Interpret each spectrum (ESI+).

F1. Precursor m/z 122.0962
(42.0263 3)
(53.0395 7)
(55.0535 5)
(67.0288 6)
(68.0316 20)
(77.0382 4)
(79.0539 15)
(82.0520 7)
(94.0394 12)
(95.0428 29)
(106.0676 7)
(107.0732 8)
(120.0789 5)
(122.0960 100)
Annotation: C8H12N+; most likely C8H11N as [M+H]+. No structure assigned.

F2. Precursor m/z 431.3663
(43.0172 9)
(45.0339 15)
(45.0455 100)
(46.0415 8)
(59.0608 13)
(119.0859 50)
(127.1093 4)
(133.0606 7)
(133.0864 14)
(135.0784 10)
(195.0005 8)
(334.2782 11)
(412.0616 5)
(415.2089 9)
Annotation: Small ions: 133.0864 C6H13O3+, 119.0859 C9H11+, 59.0608 C2H7N2+, 45.0339 C2H5O+, 43.0172 C2H3O+.

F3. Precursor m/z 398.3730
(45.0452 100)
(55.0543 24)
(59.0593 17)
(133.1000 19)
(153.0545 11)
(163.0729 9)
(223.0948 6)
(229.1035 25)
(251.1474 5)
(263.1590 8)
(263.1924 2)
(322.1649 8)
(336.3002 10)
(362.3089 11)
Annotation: Small ions: 59.0593 C2H7N2+, 55.0543 C4H7+. Candidate ion formulas, none certain: C23H48N3O2+ 0.36.

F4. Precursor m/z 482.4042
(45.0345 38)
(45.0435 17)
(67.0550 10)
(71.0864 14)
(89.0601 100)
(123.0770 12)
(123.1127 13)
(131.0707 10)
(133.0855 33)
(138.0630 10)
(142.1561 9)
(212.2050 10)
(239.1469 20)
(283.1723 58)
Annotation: Tentative composition C25H56NO7+. This spectrum alone may not be enough to confirm it. Confidence 0.74.
Assigned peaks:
- 239.1469 C10H23O6+
- 131.0707 C6H11O3+
- 71.0864 C5H11+
- 67.0550 C5H7+
- 45.0345 C2H5O+
Structure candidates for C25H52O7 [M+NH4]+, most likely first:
- 0.16 CCCCCCCCCCCCCOCCOCCOCCOCCOCCOCCO
- 0.03 CCCCCCCCCCCC(C)OCCOCCOCCOCCOCCOCCO (in silico)
- 0.81 other

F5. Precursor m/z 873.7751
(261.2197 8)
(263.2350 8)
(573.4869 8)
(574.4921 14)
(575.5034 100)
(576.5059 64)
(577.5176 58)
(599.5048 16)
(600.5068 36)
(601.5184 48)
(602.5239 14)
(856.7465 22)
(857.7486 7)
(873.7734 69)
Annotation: Losses from the precursor: NH3 to 856.7465.

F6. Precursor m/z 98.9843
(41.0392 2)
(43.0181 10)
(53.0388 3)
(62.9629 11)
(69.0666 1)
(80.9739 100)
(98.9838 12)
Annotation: Tentative composition C2H4KO2+. Confidence 0.65.
Assigned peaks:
- 98.9838 C2H4KO2+ (precursor)
- 80.9739 C2H2KO+ (loss of H2O)
- 62.9629 C2K+ (loss of 2 H2O)
- 43.0181 C2H3O+ (loss of HKO)
Structure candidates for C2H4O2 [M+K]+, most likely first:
- 0.27 acetate, CC(=O)O
- 0.73 other

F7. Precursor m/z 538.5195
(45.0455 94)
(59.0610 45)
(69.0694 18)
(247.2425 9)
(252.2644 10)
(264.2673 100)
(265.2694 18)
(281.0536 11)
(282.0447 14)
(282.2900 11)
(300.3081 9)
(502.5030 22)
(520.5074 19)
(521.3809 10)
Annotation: Probably Cer 34:1;O2, C34H67NO3, as [M+H]+. Some main peaks are unassigned, so the spectrum may be mixed.

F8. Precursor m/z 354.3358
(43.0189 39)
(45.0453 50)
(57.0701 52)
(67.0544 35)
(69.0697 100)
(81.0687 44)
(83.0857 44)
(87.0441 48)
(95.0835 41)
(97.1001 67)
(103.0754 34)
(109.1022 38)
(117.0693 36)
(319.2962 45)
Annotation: Tentative composition C22H44NO2+. Confidence 0.60.
Assigned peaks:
- 117.0693 C9H9+
- 103.0754 C5H11O2+
- 97.1001 C7H13+
- 87.0441 C4H7O2+
- 83.0857 C6H11+
- 81.0687 C6H9+
- 69.0697 C5H9+
- 67.0544 C5H7+
- 57.0701 C4H9+
- 43.0189 C2H3O+

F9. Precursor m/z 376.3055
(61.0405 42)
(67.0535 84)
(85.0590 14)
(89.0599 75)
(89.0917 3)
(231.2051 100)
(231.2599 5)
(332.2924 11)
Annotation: Small ions: 89.0599 C4H9O2+, 67.0535 C5H7+. Often a marker: 89.0599 (polyethylene glycol unit); isomers are possible.

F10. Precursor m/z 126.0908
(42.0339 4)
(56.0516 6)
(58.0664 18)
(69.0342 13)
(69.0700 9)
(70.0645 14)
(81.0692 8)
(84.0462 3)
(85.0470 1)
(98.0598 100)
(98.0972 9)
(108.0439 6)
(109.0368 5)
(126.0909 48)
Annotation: Tentative composition C7H12NO+. Confidence 0.90.
Assigned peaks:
- 126.0909 C7H12NO+ (precursor)
- 98.0972 C6H12N+ (loss of CO)
- 98.0598 C5H8NO+ (loss of C2H4)
- 81.0692 C6H9+ (loss of CH3NO)
- 70.0645 C4H8N+ (loss of C3H4O)
- 69.0700 C5H9+ (loss of C2H3NO)
- 69.0342 C4H5O+ (loss of C3H7N)
- 42.0339 C2H4N+ (loss of C5H8O)
Structure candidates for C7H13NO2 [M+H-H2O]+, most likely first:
- 0.46 1-(3-hydroxypropyl)pyrrolidin-2-one, O=C1CCCN1CCCO
- 0.54 other

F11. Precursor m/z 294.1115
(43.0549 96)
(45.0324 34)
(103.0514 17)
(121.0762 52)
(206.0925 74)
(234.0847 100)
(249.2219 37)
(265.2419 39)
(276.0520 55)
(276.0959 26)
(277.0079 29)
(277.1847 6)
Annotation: Small ions: 45.0324 C2H5O+, 43.0549 C3H7+.

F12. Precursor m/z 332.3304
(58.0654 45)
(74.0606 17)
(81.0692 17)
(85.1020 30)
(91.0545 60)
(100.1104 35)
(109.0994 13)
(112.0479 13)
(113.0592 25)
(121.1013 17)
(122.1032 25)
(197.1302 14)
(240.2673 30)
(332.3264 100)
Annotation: Small ions: 121.1013 C9H13+, 91.0545 C7H7+, 85.1020 C6H13+, 81.0692 C6H9+, 74.0606 C3H8NO+, 58.0654 C3H8N+. Often a marker: 91.0545 (benzyl or tropylium); isomers are possible.

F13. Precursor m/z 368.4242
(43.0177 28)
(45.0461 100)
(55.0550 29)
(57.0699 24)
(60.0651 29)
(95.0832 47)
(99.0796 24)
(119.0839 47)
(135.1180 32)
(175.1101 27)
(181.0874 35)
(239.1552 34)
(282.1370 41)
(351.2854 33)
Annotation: Tentative composition C25H54N+. Some main peaks are unassigned, so the spectrum may be mixed.

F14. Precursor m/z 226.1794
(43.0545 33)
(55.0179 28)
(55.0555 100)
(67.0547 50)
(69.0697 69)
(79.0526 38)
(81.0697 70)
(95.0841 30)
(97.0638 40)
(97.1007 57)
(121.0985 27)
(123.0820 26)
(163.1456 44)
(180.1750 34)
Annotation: Ion formula C13H24NO2+; adduct and structure open. Confidence 1.00.
Assigned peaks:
- 180.1750 C12H22N+ (loss of CH2O2)
- 97.1007 C7H13+
- 97.0638 C6H9O+
- 81.0697 C6H9+
- 69.0697 C5H9+
- 67.0547 C5H7+
- 55.0179 C3H3O+
- 43.0545 C3H7+

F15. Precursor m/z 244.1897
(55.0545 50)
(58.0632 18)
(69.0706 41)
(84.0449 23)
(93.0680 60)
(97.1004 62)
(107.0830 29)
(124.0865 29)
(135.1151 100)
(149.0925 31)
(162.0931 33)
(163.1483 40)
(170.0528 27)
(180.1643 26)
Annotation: Tentative composition C13H26NO3+. Another ion of the same compound would help confirm this. Some main peaks are unassigned, so the spectrum may be mixed.

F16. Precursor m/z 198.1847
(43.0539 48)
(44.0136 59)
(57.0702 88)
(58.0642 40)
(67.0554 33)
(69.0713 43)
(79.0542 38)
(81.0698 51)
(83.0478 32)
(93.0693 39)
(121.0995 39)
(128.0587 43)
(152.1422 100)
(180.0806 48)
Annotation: C12H24NO+; most likely C12H23NO as [M+H]+. No structure assigned. Confidence 0.89.
Assigned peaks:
- 152.1422 C10H18N+ (loss of C2H6O)
- 93.0693 C7H9+
- 83.0478 C5H7O+
- 81.0698 C6H9+
- 79.0542 C6H7+
- 58.0642 C3H8N+
- 57.0702 C4H9+
- 44.0136 CH2NO+
- 43.0539 C3H7+

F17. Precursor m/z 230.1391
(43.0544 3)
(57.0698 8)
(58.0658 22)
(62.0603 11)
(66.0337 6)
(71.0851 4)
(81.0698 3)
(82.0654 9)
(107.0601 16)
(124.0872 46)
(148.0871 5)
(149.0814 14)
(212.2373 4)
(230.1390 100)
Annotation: Tentative composition C12H16N5+. Confidence 0.87.
Assigned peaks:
- 230.1390 C12H16N5+ (precursor)
- 149.0814 C7H9N4+ (loss of C5H7N)
- 148.0871 C8H10N3+ (loss of C4H6N2)
- 124.0872 C6H10N3+
- 107.0601 C6H7N2+
- 82.0654 C5H8N+
- 81.0698 C6H9+
- 71.0851 C5H11+
- 66.0337 C4H4N+
- 58.0658 C3H8N+
- 57.0698 C4H9+
- 43.0544 C3H7+

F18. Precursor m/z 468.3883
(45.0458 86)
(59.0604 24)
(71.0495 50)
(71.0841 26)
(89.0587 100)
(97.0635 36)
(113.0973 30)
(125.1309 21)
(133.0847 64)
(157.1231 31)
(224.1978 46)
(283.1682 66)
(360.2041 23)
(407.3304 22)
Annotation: Tentative composition C24H54NO7+.

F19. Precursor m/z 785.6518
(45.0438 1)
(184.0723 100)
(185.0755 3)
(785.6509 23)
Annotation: C45H90N2O6P+; most likely C45H89N2O6P as [M+H]+. No structure assigned. Confidence 0.91.
Assigned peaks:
- 785.6509 C45H90N2O6P+ (precursor)
- 184.0723 C5H15NO4P+

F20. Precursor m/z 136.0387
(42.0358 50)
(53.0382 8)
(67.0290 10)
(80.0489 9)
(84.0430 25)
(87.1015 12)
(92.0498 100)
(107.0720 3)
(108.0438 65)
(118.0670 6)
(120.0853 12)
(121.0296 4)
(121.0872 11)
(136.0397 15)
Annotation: Tentative composition C7H6NO2+. This spectrum alone may not be enough to confirm it. Confidence 0.76.
Assigned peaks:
- 136.0397 C7H6NO2+ (precursor)
- 108.0438 C6H6NO+ (loss of CO)
- 92.0498 C6H6N+ (loss of CO2)
- 80.0489 C5H6N+ (loss of C2O2)
- 53.0382 C4H5+ (loss of C3HNO2)
Structure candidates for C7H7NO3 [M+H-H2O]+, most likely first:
- 0.30 1-methyl-4-oxopyridine-3-carboxylic acid, Cn1ccc(=O)c(C(=O)O)c1
- 0.70 other

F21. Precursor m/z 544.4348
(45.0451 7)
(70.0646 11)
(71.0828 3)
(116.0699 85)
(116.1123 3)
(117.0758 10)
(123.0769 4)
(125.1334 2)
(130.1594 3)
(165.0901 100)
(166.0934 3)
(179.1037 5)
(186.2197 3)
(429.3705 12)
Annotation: C34H58NO4+; most likely C34H57NO4 as [M+H]+. No structure assigned. Confidence 0.85.
Assigned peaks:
- 429.3705 C29H49O2+
- 165.0901 C10H13O2+
- 116.0699 C5H10NO2+
- 70.0646 C4H8N+

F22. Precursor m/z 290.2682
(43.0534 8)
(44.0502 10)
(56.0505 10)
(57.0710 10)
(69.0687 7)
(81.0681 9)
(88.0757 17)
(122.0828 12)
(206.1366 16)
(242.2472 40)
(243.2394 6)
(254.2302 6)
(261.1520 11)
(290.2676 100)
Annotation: Tentative composition C16H36NO3+. Confidence 0.87.
Assigned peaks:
- 290.2676 C16H36NO3+ (precursor)
- 242.2472 C15H32NO+ (loss of CH4O2)
- 88.0757 C4H10NO+
- 69.0687 C5H9+
- 56.0505 C3H6N+
- 44.0502 C2H6N+
- 43.0534 C3H7+
Structure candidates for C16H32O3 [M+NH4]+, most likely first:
- 0.07 16-hydroxypalmitic acid, O=C(O)CCCCCCCCCCCCCCCO
- 0.04 hydroxyhexadecanoate, CCCCCCCCCCCCCCC(O)C(=O)O
- 0.89 other

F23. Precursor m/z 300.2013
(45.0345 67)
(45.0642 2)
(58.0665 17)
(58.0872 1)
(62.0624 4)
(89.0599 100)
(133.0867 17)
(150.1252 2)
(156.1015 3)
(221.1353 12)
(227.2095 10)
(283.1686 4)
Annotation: [M+NH4]+ of C12H26O7, probably Hexaethylene glycol, OCCOCCOCCOCCOCCOCCO. Confidence 0.89.
Assigned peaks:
- 133.0867 C6H13O3+ (piece *CCOCCOCCO)
- 89.0599 C4H9O2+ (piece *CCOCCO)
- 45.0345 C2H5O+
Structure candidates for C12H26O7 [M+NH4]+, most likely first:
- 0.89 Hexaethylene glycol, OCCOCCOCCOCCOCCOCCO
- 0.11 other

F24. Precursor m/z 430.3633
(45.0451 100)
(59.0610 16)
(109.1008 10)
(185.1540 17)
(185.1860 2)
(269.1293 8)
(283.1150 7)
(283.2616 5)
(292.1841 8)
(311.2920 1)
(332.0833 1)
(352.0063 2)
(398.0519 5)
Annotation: Small ions: 109.1008 C8H13+, 59.0610 C2H7N2+. Candidate ion formulas, none certain: C23H48N3O4+ 0.47.

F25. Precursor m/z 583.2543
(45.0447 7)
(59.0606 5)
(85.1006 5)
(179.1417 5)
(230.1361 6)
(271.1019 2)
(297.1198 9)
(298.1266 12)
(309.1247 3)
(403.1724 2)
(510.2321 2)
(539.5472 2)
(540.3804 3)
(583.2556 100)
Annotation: C33H35N4O6+; most likely C33H34N4O6 as [M+H]+. No structure assigned. Confidence 0.79.
Assigned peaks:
- 583.2556 C33H35N4O6+ (precursor)
- 403.1724 C20H25N3O6+•
- 297.1198 C12H17N4O5+
- 271.1019 C10H15N4O5+
- 179.1417 C12H19O+
- 85.1006 C6H13+
- 59.0606 C2H7N2+

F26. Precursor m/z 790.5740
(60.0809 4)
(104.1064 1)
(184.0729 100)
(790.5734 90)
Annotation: Tentative composition C46H81NO7P+. Confidence 0.84.
Assigned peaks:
- 790.5734 C46H81NO7P+ (precursor)
- 184.0729 C5H15NO4P+
- 60.0809 C3H10N+

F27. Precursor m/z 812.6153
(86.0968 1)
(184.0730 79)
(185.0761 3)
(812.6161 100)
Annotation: C46H87NO8P+; most likely C46H86NO8P as [M+H]+. No structure assigned. Confidence 0.92.
Assigned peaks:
- 812.6161 C46H87NO8P+ (precursor)
- 184.0730 C5H15NO4P+

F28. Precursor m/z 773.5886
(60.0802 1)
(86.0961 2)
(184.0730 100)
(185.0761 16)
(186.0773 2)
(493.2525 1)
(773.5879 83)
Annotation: Tentative composition C43H83NO8P+.

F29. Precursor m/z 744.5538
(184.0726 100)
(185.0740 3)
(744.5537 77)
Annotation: Tentative composition C41H79NO8P+.
Assigned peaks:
- 744.5537 C41H79NO8P+ (precursor)
- 184.0726 C5H15NO4P+

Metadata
Sample origin: Homo sapiens
Instrument: 6545 Q-TOF LC/MS
Project: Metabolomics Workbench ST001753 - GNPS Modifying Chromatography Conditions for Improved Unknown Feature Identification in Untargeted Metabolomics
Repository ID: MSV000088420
